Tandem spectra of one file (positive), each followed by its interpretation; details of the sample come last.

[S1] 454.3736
strong (>30%): 85.102 [C6H13+] 89.060 [C4H9O2+] 133.086 [C6H13O3+]
medium (5-30%): 97.102 [C7H13+] 99.117 [C7H15+] 177.112 [C8H17O4+] 243.232 [C15H31O2+] 283.175 [C12H27O7+ loss of C11H25N] 437.347 [C23H49O7+ loss of NH3]
weak (<5%): 83.086 [C6H11+] 86.061 117.091 133.065 155.179 195.123 239.149 287.258 372.166
Call: Tentatively CCCCCCCCCCCOCCOCCOCCOCCOCCOCCO or a related isomer (C23H48O7, [M+NH4]+). Observed at 10.4 min.
Structure candidates for C23H48O7 [M+NH4]+, most likely first: CCCCCCCCCCCOCCOCCOCCOCCOCCOCCO: 66%; none of these: 34%

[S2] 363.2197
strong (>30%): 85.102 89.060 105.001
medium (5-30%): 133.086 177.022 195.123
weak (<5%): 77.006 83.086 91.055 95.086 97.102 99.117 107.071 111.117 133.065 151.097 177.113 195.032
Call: Ranked ion formulas (unconfirmed): C18H35O5S+, score 0.83. The first would be C18H34O5S as [M+H]+. If C18H35O5S+: fragment formulas: 195.123 C8H19O5+, 177.022 C6H9O4S+, 105.001 C3H5O2S+, 85.102 C6H13+. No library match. Observed at 10.4 min.

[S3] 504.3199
strong (>30%): 89.060 [C4H9O2+] 133.086 [C6H13O3+] 407.337 [C22H47O6+ loss of H3NO3S]
medium (5-30%): 85.102 [C6H13+] 177.112 [C8H17O4+] 239.149 [C10H23O6+] 257.247 [C16H33O2+]
weak (<5%): 87.045 97.102 107.071 111.117 117.091 151.096 [C6H15O4+] 195.123 213.221 301.273 363.310 424.363
Call: [M+NH4]+ of C22H46O9S; probably C12-alkyl-5-ethoxy-sulfate, CCCCCCCCCCCCOCCOCCOCCOCCOCCOS(=O)(=O)O or a near isomer. Likely class: Organic sulfuric acids and derivatives. Observed at 10.4 min.
Structure candidates for C22H46O9S [M+NH4]+, most likely first: C12-alkyl-5-ethoxy-sulfate, CCCCCCCCCCCCOCCOCCOCCOCCOCCOS(=O)(=O)O: 74%; none of these: 26%

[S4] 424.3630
strong (>30%): 89.060 133.086
medium (5-30%): 85.102 [C6H13+] 177.112 239.149 [C10H23O6+ loss of C12H27N] 407.337 [C22H47O6+ loss of NH3]
weak (<5%): 83.086 87.045 97.102 99.117 107.071 111.117 117.091 151.097 195.123 213.221 257.247 301.274
Call: [M+NH4]+ of C22H46O6; probably Laureth-5, CCCCCCCCCCCCOCCOCCOCCOCCOCCO or a near isomer. Observed at 10.4 min.
Structure candidates for C22H46O6 [M+NH4]+, most likely first: Laureth-5, CCCCCCCCCCCCOCCOCCOCCOCCOCCO: 82%; none of these: 18%

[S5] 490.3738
strong (>30%): 104.107 [C5H14NO+] 490.374 [precursor]
medium (5-30%): 132.102 [C6H14NO2+]
weak (<5%): 86.097 133.065
Call: [M+H]+ of C26H51NO7; probably LDGCC 16:0, CCCCCCCCCCCCCCCC(=O)OCC(O)COC(OCC[N+](C)(C)C)C(=O)[O-] or a near isomer. Observed at 10.4 min.
Structure candidates for C26H51NO7 [M+H]+, most likely first: LDGCC 16:0, CCCCCCCCCCCCCCCC(=O)OCC(O)COC(OCC[N+](C)(C)C)C(=O)[O-]: 84%; none of these: 16%

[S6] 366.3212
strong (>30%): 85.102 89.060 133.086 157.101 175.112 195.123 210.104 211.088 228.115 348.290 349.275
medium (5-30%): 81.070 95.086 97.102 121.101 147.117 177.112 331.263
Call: Ion formula probably C19H44NO5+. Observed at 10.4 min.

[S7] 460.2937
strong (>30%): 89.060 [C4H9O2+] 133.086 [C6H13O3+] 195.123 [C8H19O5+] 363.310 [C20H43O5+ loss of H3NO3S]
medium (5-30%): 85.102 [C6H13+] 107.071 [C4H11O3+] 151.097 [C6H15O4+] 177.112 [C8H17O4+]
weak (<5%): 83.086 87.045 97.102 99.117 111.117 133.065 257.247 [C16H33O2+] 301.274 319.283
Call: [M+NH4]+ of C20H42O8S; probably CCCCCCCCCCCCOCCOCCOCCOCCOS(=O)(=O)O or a near isomer. Observed at 10.4 min.
Structure candidates for C20H42O8S [M+NH4]+, most likely first: CCCCCCCCCCCCOCCOCCOCCOCCOS(=O)(=O)O: 75%; none of these: 25%

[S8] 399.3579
strong (>30%): 199.073 296.295 [C19H38NO+ loss of C4H9NO2]
medium (5-30%): 83.086 [C6H11+] 98.985 101.096 [C6H13O+] 143.010 299.162
weak (<5%): 85.102 89.060 95.086 105.034 125.000 131.049 133.065 237.127 243.099 251.107 279.138
Call: [M+H]+ of C23H46N2O3; probably pendecamaine, CCCCCCCCCCCCCCCC(=O)NCCC[N+](C)(C)CC(=O)[O-] or a near isomer. Observed at 10.5 min.
Structure candidates for C23H46N2O3 [M+H]+, most likely first: pendecamaine, CCCCCCCCCCCCCCCC(=O)NCCC[N+](C)(C)CC(=O)[O-]: 81%; none of these: 19%

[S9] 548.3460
strong (>30%): 89.060 [C4H9O2+] 133.086 [C6H13O3+] 451.363 [C24H51O7+ loss of H3NO3S]
medium (5-30%): 85.102 [C6H13+] 177.112 [C8H17O4+] 257.247 [C16H33O2+] 283.175 [C12H27O7+] 468.389
weak (<5%): 87.045 97.102 [C7H13+] 99.117 111.117 117.091 195.123 213.221 221.138 239.149 301.273
Call: Tentatively CCCCCCCCCCCCOCCOCCOCCOCCOCCOCCOS(=O)(=O)O or a related isomer (C24H50O10S, [M+NH4]+). Likely class: Organic sulfuric acids and derivatives. Observed at 10.5 min.
Structure candidates for C24H50O10S [M+NH4]+, most likely first: CCCCCCCCCCCCOCCOCCOCCOCCOCCOCCOS(=O)(=O)O: 70%; none of these: 30%

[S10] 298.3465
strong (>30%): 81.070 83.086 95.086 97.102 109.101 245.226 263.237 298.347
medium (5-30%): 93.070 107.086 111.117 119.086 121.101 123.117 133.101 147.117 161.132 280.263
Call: Ion formula probably C20H44N+. Observed at 10.5 min.

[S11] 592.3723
strong (>30%): 89.060 [C4H9O2+] 133.086 [C6H13O3+] 495.389 [C26H55O8+ loss of H3NO3S]
medium (5-30%): 85.102 [C6H13+] 117.091 [C6H13O2+] 177.112 [C8H17O4+] 257.247 [C16H33O2+] 301.273 327.201 [C14H31O8+] 512.416
weak (<5%): 83.086 87.045 97.102 [C7H13+] 111.117 213.221 221.138 239.149 283.175
Call: Tentatively CCCCCCCCCCCCOCCOCCOCCOCCOCCOCCOCCOS(=O)(=O)O or a related isomer (C26H54O11S, [M+NH4]+). Observed at 10.5 min.
Structure candidates for C26H54O11S [M+NH4]+, most likely first: CCCCCCCCCCCCOCCOCCOCCOCCOCCOCCOCCOS(=O)(=O)O: 57%; none of these: 43%

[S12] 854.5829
strong (>30%): 87.045 [C4H7O2+] 89.060 [C4H9O2+] 133.086 [C6H13O3+]
medium (5-30%): 85.102 [C6H13+] 121.065 [C8H9O+] 131.070 [C6H11O3+] 135.081 [C9H11O+] 147.080 [C10H11O+] 149.096 [C10H13O+] 165.091 [C10H13O2+] 175.096 [C8H15O4+] 177.112 [C8H17O4+] 247.206 [C17H27O+] 291.232 [C19H31O2+]
weak (<5%): 91.055 163.112 [C11H15O+] 191.107 335.258
Call: Tentatively CCCCCCCCCc1ccc(OCCOCCOCCOCCOCCOCCOCCOCCOCCOCCOCCOCCOCCOCCO)cc1 or a related isomer (C43H80O15, [M+NH4]+). Observed at 10.5 min.
Structure candidates for C43H80O15 [M+NH4]+, most likely first: CCCCCCCCCc1ccc(OCCOCCOCCOCCOCCOCCOCCOCCOCCOCCOCCOCCOCCOCCO)cc1: 33%; CCC(C)CCC(CC)c1ccc(OCCOCCOCCOCCOCCOCCOCCOCCOCCOCCOCCOCCOCCOCCO)cc1: 6%; CCCCCCC(C)(C)c1ccc(OCCOCCOCCOCCOCCOCCOCCOCCOCCOCCOCCOCCOCCOCCO)cc1: 4%; none of these: 57%

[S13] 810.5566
strong (>30%): 87.045 [C4H7O2+] 89.060 [C4H9O2+] 133.086 [C6H13O3+]
medium (5-30%): 85.102 [C6H13+] 121.065 [C8H9O+] 131.070 [C6H11O3+] 147.080 [C10H11O+] 149.096 [C10H13O+] 165.091 [C10H13O2+] 177.112 [C8H17O4+] 247.206 [C17H27O+] 291.232 [C19H31O2+]
weak (<5%): 135.081 [C9H11O+] 163.112 [C11H15O+] 175.096 [C8H15O4+] 191.107 273.221 335.259 [C21H35O3+]
Call: Tentatively CCCCCCCCCc1ccc(OCCOCCOCCOCCOCCOCCOCCOCCOCCOCCOCCOCCOCCO)cc1 or a related isomer (C41H76O14, [M+NH4]+). Observed at 10.5 min.
Structure candidates for C41H76O14 [M+NH4]+, most likely first: CCCCCCCCCc1ccc(OCCOCCOCCOCCOCCOCCOCCOCCOCCOCCOCCOCCOCCO)cc1: 23%; CCCCCCC(C)(C)c1ccc(OCCOCCOCCOCCOCCOCCOCCOCCOCCOCCOCCOCCOCCO)cc1: 5%; CCC(C)CCC(CC)c1ccc(OCCOCCOCCOCCOCCOCCOCCOCCOCCOCCOCCOCCOCCO)cc1: 5%; CCCCCC(C)(CC)c1ccc(OCCOCCOCCOCCOCCOCCOCCOCCOCCOCCOCCOCCOCCO)cc1: 3%; none of these: 64%

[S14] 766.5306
strong (>30%): 87.045 [C4H7O2+] 89.060 [C4H9O2+] 133.086 [C6H13O3+]
medium (5-30%): 85.102 [C6H13+] 121.065 [C8H9O+] 131.070 [C6H11O3+] 135.081 [C9H11O+] 147.081 [C10H11O+] 149.096 [C10H13O+] 165.091 [C10H13O2+] 177.113 [C8H17O4+] 247.206 [C17H27O+] 291.232 [C19H31O2+]
weak (<5%): 163.112 [C11H15O+] 175.097 [C8H15O4+] 191.107 273.222 335.259
Call: Tentatively CCCCCCCCCc1ccc(OCCOCCOCCOCCOCCOCCOCCOCCOCCOCCOCCOCCO)cc1 or a related isomer (C39H72O13, [M+NH4]+). Observed at 10.5 min.
Structure candidates for C39H72O13 [M+NH4]+, most likely first: CCCCCCCCCc1ccc(OCCOCCOCCOCCOCCOCCOCCOCCOCCOCCOCCOCCO)cc1: 33%; CCCCCCC(C)(C)c1ccc(OCCOCCOCCOCCOCCOCCOCCOCCOCCOCCOCCOCCO)cc1: 4%; none of these: 63%

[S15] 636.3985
strong (>30%): 89.060 [C4H9O2+] 133.086 [C6H13O3+] 539.415 [C28H59O9+ loss of H3NO3S]
medium (5-30%): 85.102 [C6H13+] 87.045 [C4H7O2+] 117.091 [C6H13O2+] 177.112 [C8H17O4+] 257.247 [C16H33O2+] 301.274 [C18H37O3+] 371.227 [C16H35O9+] 556.442
weak (<5%): 97.102 [C7H13+] 99.117 111.117 131.070 213.221 221.138 283.175
Call: [M+NH4]+ of C28H58O12S; probably CCCCCCCCCCCCOCCOCCOCCOCCOCCOCCOCCOCCOS(=O)(=O)O or a near isomer. Likely class: Organic sulfuric acids and derivatives. Observed at 10.5 min.
Structure candidates for C28H58O12S [M+NH4]+, most likely first: CCCCCCCCCCCCOCCOCCOCCOCCOCCOCCOCCOCCOS(=O)(=O)O: 72%; none of these: 28%

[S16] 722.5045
strong (>30%): 89.060 [C4H9O2+] 133.086 [C6H13O3+] 291.232 [C19H31O2+]
medium (5-30%): 85.102 [C6H13+] 87.045 [C4H7O2+] 121.065 [C8H9O+] 131.070 [C6H11O3+] 147.080 [C10H11O+] 149.096 [C10H13O+] 163.112 [C11H15O+] 165.091 [C10H13O2+] 175.097 [C8H15O4+] 177.112 [C8H17O4+] 247.206 [C17H27O+]
weak (<5%): 135.081 [C9H11O+] 335.258 [C21H35O3+] 705.477 722.504 [precursor]
Call: Tentatively CCCCCCCCCc1ccc(OCCOCCOCCOCCOCCOCCOCCOCCOCCOCCOCCO)cc1 or a related isomer (C37H68O12, [M+NH4]+). Observed at 10.6 min.
Structure candidates for C37H68O12 [M+NH4]+, most likely first: CCCCCCCCCc1ccc(OCCOCCOCCOCCOCCOCCOCCOCCOCCOCCOCCO)cc1: 37%; CCCCCCC(C)(C)c1ccc(OCCOCCOCCOCCOCCOCCOCCOCCOCCOCCOCCO)cc1: 11%; CCC(C)CCC(CC)c1ccc(OCCOCCOCCOCCOCCOCCOCCOCCOCCOCCOCCO)cc1: 6%; none of these: 46%

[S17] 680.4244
strong (>30%): 89.060 [C4H9O2+] 133.086 [C6H13O3+]
medium (5-30%): 85.102 [C6H13+] 87.045 [C4H7O2+] 117.091 [C6H13O2+] 177.112 [C8H17O4+] 257.247 [C16H33O2+] 301.274 [C18H37O3+] 415.254 [C18H39O10+] 583.441 [C30H63O10+ loss of H3NO3S] 600.468
weak (<5%): 97.102 99.117 111.117 131.070 213.221 221.138 [C10H21O5+] 283.175
Call: Tentatively CCCCCCCCCCCCOCCOCCOCCOCCOCCOCCOCCOCCOCCOS(=O)(=O)O or a related isomer (C30H62O13S, [M+NH4]+). Observed at 10.6 min.
Structure candidates for C30H62O13S [M+NH4]+, most likely first: CCCCCCCCCCCCOCCOCCOCCOCCOCCOCCOCCOCCOCCOS(=O)(=O)O: 54%; none of these: 46%

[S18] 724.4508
strong (>30%): 89.060 [C4H9O2+] 133.086 [C6H13O3+]
medium (5-30%): 85.102 [C6H13+] 87.045 [C4H7O2+] 117.091 [C6H13O2+] 177.112 [C8H17O4+] 257.247 [C16H33O2+] 301.274 [C18H37O3+] 627.468 [C32H67O11+ loss of H3NO3S] 644.494
weak (<5%): 97.102 111.117 131.070 161.117 213.221 221.138 283.175 459.280
Call: Tentatively CCCCCCCCCCCCOCCOCCOCCOCCOCCOCCOCCOCCOCCOCCOS(=O)(=O)O or a related isomer (C32H66O14S, [M+NH4]+). Likely class: Organic sulfuric acids and derivatives. Observed at 10.7 min.
Structure candidates for C32H66O14S [M+NH4]+, most likely first: CCCCCCCCCCCCOCCOCCOCCOCCOCCOCCOCCOCCOCCOCCOS(=O)(=O)O: 66%; none of these: 34%

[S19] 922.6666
strong (>30%): 89.060 [C4H9O2+] 103.076 [C5H11O2+]
medium (5-30%): 85.102 [C6H13+] 87.045 [C4H7O2+] 97.102 [C7H13+] 117.091 [C6H13O2+] 133.086 [C6H13O3+] 147.102 [C7H15O3+] 177.112 [C8H17O4+] 922.670 [precursor]
weak (<5%): 83.086 99.117 111.117 113.060 161.117 213.220 257.247 [C16H33O2+] 301.273
Call: C45H96NO17+; most likely C45H92O17 as [M+NH4]+. No structure assigned. Observed at 10.9 min.
Structure candidates for C45H92O17 [M+NH4]+, most likely first: CCCCCCCCCCOCC(C)OCC(C)OCC(C)OCCOCCOCCOCCOCCOCCOCCOCCOCCOCCOCCOCCOCCO (in silico): 17%; none of these: 83%

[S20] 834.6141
strong (>30%): 89.060 [C4H9O2+] 103.076 [C5H11O2+]
medium (5-30%): 85.102 [C6H13+] 87.045 [C4H7O2+] 97.102 [C7H13+] 117.091 [C6H13O2+] 133.086 [C6H13O3+] 147.101 [C7H15O3+] 177.112 [C8H17O4+] 834.614 [precursor]
weak (<5%): 83.086 99.117 111.117 131.070 161.117 213.221 257.247 [C16H33O2+] 301.273
Call: C41H88NO15+; most likely C41H84O15 as [M+NH4]+. No structure assigned. Observed at 10.9 min.
Structure candidates for C41H84O15 [M+NH4]+, most likely first: CCCCCCCCCCCCOCCOCCOCCOCCOCCOCCOCCOCCOCCOCCOCCOCCOCCOCCOC (in silico): 12%; none of these: 88%

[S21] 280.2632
strong (>30%): 81.070 [C6H9+ loss of C12H25NO] 83.086 [C6H11+ loss of C12H23NO] 95.086 [C7H11+ loss of C11H23NO] 97.102 [C7H13+ loss of C11H21NO] 109.101 [C8H13+ loss of C10H21NO] 123.117 [C9H15+ loss of C9H19NO] 133.065 133.101 [C10H13+ loss of C8H21NO] 134.068 245.226 [C18H29+ loss of H2O + NH3] 263.237 [C18H31O+ loss of NH3] 280.263 [precursor]
medium (5-30%): 107.086 [C8H11+ loss of C10H23NO] 121.101 [C9H13+ loss of C9H21NO] 135.117 [C10H15+ loss of C8H19NO] 147.117 [C11H15+ loss of C7H19NO] 149.132 [C11H17+ loss of C7H17NO] 161.132
Call: Likely the lipid FA 18:2 amide (C18H33NO, [M+H]+). Observed at 10.9 min.

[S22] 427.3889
strong (>30%): 324.326 [C21H42NO+ loss of C4H9NO2]
medium (5-30%): 133.065 [C9H9O+]
weak (<5%): 85.102 95.086
Call: Tentatively carboxymethyl-dimethyl-[3-(octadecanoylamino)propyl]azanium, CCCCCCCCCCCCCCCCCC(=O)NCCC[N+](C)(C)CC(=O)[O-] or a related isomer (C25H50N2O3, [M+H]+). Observed at 11.1 min.
Structure candidates for C25H50N2O3 [M+H]+, most likely first: carboxymethyl-dimethyl-[3-(octadecanoylamino)propyl]azanium, CCCCCCCCCCCCCCCCCC(=O)NCCC[N+](C)(C)CC(=O)[O-]: 53%; CC(C)CCCCCCCCCCCCCCC(=O)NCCC[N+](C)(C)CC(=O)[O-]: 3%; none of these: 44%

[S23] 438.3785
strong (>30%): 89.060 103.076 [C5H11O2+] 147.101 [C7H15O3+]
medium (5-30%): 85.102 [C6H13+] 133.086 177.112 253.164 [C11H25O6+ loss of C12H27N] 257.247 421.352 [C23H49O6+ loss of NH3] 438.380 [precursor]
weak (<5%): 83.086 97.102 [C7H13+] 99.117 111.117 117.091 209.138 213.221 301.273
Call: [M+NH4]+ of C23H48O6; probably CCCCCCCCCCCCOCCOCCOCCOCCOCCOC or a near isomer. Likely class: Organooxygen compounds. Observed at 11.1 min.
Structure candidates for C23H48O6 [M+NH4]+, most likely first: CCCCCCCCCCCCOCCOCCOCCOCCOCCOC: 73%; none of these: 27%

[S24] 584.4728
strong (>30%): 89.060 [C4H9O2+] 133.086 [C6H13O3+]
medium (5-30%): 85.102 [C6H13+] 97.102 [C7H13+] 117.091 [C6H13O2+] 177.112 [C8H17O4+] 285.279 [C18H37O2+] 371.227 [C16H35O9+] 567.447 [C30H63O9+ loss of NH3]
weak (<5%): 83.086 [C6H11+] 87.045 [C4H7O2+] 111.117 125.133 221.138 241.252 283.175 329.305 584.473 [precursor]
Call: Tentatively CCCCCCCCCCCCCCOCCOCCOCCOCCOCCOCCOCCOCCO or a related isomer (C30H62O9, [M+NH4]+). Observed at 11.2 min.
Structure candidates for C30H62O9 [M+NH4]+, most likely first: CCCCCCCCCCCCCCOCCOCCOCCOCCOCCOCCOCCOCCO: 65%; none of these: 35%

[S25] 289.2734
strong (>30%): 89.060 103.076 [C5H11O2+ loss of C12H26O] 121.086 [C5H13O3+ loss of C12H24]
medium (5-30%): 85.102 [C6H13+]
weak (<5%): 83.086 99.117 107.071 111.118 125.062 127.150 145.101 200.823 216.031
Call: Tentatively 1-[2-(2-methoxyethoxy)ethoxy]dodecane, CCCCCCCCCCCCOCCOCCOC or a related isomer (C17H36O3, [M+H]+). Likely class: Organooxygen compounds. Observed at 11.3 min.
Structure candidates for C17H36O3 [M+H]+, most likely first: 1-[2-(2-methoxyethoxy)ethoxy]dodecane, CCCCCCCCCCCCOCCOCCOC: 64%; CCCCCCCCCCCCOCC(COC)OC (in silico): 3%; none of these: 33%

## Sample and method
Source given for the study: environmental samples
Instrument: Q Exactive
Preparation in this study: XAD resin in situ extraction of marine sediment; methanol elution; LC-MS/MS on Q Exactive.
Extract: XAD resin in situ extraction
Material: marine sediment
Data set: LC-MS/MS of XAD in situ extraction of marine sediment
Tags: XAD resine, Marine sediment, LC-MS/MS
Repository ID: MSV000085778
